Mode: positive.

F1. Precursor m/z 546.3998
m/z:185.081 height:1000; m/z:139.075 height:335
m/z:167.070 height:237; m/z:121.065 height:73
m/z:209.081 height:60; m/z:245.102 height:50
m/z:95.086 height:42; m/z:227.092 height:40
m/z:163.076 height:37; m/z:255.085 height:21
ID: Ranked ion formulas (unconfirmed): C29H56NO8+, score 0.83. If C29H56NO8+: main product ions: 245.102 C11H17O6+, 227.092 C11H15O5+, 209.081 C11H13O4+, 185.081 C9H13O4+, 167.070 C9H11O3+, 139.075 C8H11O2+, 121.065 C8H9O+, 95.086 C7H11+. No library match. Elutes at 5.8 min.

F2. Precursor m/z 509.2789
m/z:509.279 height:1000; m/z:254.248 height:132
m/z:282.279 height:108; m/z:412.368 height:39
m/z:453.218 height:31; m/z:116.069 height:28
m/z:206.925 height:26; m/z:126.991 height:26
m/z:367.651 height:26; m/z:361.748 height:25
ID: The ion is C29H43NaO4P+. This ion alone may not settle the call. Elutes at 5.7 min.

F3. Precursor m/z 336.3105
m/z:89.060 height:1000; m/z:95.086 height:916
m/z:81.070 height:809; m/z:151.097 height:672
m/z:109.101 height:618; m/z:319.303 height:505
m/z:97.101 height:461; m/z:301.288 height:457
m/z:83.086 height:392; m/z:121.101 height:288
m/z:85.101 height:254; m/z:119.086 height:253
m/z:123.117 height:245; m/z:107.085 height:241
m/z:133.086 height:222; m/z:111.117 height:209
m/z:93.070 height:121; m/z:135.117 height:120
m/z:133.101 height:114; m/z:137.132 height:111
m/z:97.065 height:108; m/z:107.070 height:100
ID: Likely Triethylene Glycol Monododecyl Ether, CCCCCCCCCCCCOCCOCCOCCO or a close isomer (C18H38O4, [M+NH4]+). Elutes at 5.5 min.
Chance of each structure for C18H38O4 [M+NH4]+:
0.76 Triethylene Glycol Monododecyl Ether, CCCCCCCCCCCCOCCOCCOCCO
0.03 2-[2-[2-(3-methylundecoxy)ethoxy]ethoxy]ethanol, CCCCCCCCC(C)CCOCCOCCOCCO
0.21 none of these
Fragment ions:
m/z 151.097 C6H15O4+
m/z 137.132 C10H17+
m/z 135.117 C10H15+
m/z 133.101 C10H13+
m/z 123.117 C9H15+
m/z 121.101 C9H13+
m/z 119.086 C9H11+
m/z 111.117 C8H15+
m/z 109.101 C8H13+
m/z 107.085 C8H11+
m/z 107.070 C4H11O3+
m/z 97.101 C7H13+
m/z 97.065 C6H9O+
m/z 95.086 C7H11+
m/z 93.070 C7H9+
m/z 85.101 C6H13+
m/z 83.086 C6H11+
m/z 81.070 C6H9+

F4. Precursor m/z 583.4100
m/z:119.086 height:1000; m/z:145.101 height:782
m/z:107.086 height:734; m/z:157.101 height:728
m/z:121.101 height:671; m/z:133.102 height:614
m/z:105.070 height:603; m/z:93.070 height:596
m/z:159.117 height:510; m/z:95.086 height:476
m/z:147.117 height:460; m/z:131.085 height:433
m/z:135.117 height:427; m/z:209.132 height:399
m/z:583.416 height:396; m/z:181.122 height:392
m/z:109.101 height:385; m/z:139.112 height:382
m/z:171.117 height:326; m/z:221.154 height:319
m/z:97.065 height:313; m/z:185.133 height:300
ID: Low-mass fragments fit 171.117 C13H15+, 159.117 C12H15+, 157.101 C12H13+, 147.117 C11H15+, 145.101 C11H13+, 139.112 C9H15O+, 135.117 C10H15+, 133.102 C10H13+, 131.085 C10H11+, 121.101 C9H13+, 119.086 C9H11+, 109.101 C8H13+, 107.086 C8H11+, 105.070 C8H9+, 97.065 C6H9O+, 95.086 C7H11+, 93.070 C7H9+. No formula scored well. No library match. Elutes at 5.7 min.

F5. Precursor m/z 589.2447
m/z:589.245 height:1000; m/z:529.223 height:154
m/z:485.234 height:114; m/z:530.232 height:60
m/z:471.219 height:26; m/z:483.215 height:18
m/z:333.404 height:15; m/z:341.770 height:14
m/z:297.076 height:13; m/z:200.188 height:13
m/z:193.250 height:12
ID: Ion formula probably C35H33N4O5+. Elutes at 5.7 min.
Chance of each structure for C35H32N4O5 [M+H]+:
0.27 C=CC1=C(C)c2cc3[nH]c(c(C=CC(=O)O)c3C)c3c4nc(cc5[nH]c(cc1n2)c(C)c5CC)C(C)=C4C(=O)C3C(=O)OC
0.73 none of these
Fragment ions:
m/z 589.245 C35H33N4O5+ precursor
m/z 529.223 C33H29N4O3+
m/z 485.234 C32H29N4O+
m/z 471.219 C31H27N4O+

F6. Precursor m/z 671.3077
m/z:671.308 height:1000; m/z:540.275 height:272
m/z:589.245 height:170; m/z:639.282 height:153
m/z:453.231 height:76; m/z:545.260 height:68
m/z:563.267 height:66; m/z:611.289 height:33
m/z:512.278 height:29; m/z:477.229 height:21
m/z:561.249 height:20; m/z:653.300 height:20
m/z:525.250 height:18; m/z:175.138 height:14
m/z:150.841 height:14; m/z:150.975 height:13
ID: Ion formula probably C37H43N4O8+. Elutes at 5.5 min.
Chance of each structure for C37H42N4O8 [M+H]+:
0.30 CCC1c2cc3[nH]c(c(C(=O)C(=O)OC)c4nc(cc5[nH]c(cc(n2)C1C)c(C(C)=O)c5C)C(C)C4CCC(=O)OC)c(C(=O)OC)c3C
0.70 none of these
Fragment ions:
m/z 671.308 C37H43N4O8+ precursor
m/z 639.282 C36H39N4O7+
m/z 589.245 C35H33N4O5+
m/z 545.260 C27H37N4O8+
m/z 540.275 C34H38NO5+
m/z 525.250 C31H33N4O4+
m/z 512.278 C33H38NO4+
m/z 453.231 C30H31NO3+•

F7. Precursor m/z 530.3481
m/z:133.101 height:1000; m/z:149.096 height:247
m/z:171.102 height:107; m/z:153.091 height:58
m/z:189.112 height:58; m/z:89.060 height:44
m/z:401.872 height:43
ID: Likely formula C31H44O6 ([M+NH4]+, ion C31H48NO6+). Class: Benzene and substituted derivatives. Elutes at 5.5 min.
Fragment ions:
m/z 189.112 C9H17O4+
m/z 171.102 C9H15O3+
m/z 153.091 C9H13O2+
m/z 149.096 C10H13O+
m/z 133.101 C10H13+

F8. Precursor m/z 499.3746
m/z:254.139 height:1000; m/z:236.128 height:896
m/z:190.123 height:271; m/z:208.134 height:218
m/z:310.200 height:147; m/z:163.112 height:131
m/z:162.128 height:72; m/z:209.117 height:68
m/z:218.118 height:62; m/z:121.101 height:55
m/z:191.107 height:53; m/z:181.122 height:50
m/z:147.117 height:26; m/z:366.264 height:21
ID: Ion formula probably C27H51N2O6+. Elutes at 5.7 min.
Fragment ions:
m/z 310.200 C17H28NO4+
m/z 254.139 C13H20NO4+
m/z 236.128 C13H18NO3+
m/z 218.118 C13H16NO2+
m/z 209.117 C12H17O3+
m/z 208.134 C12H18NO2+
m/z 191.107 C12H15O2+
m/z 190.123 C12H16NO+
m/z 181.122 C11H17O2+
m/z 163.112 C11H15O+
m/z 162.128 C11H16N+
m/z 121.101 C9H13+

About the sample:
Source: Cucumis melo
Instrument: q-exactive
Time: 45 days plant
Material: leaf
Treatment: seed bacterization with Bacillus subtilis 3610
Title: Bacterized plants 2 - control and 3610
Tags: Bacillus, melon
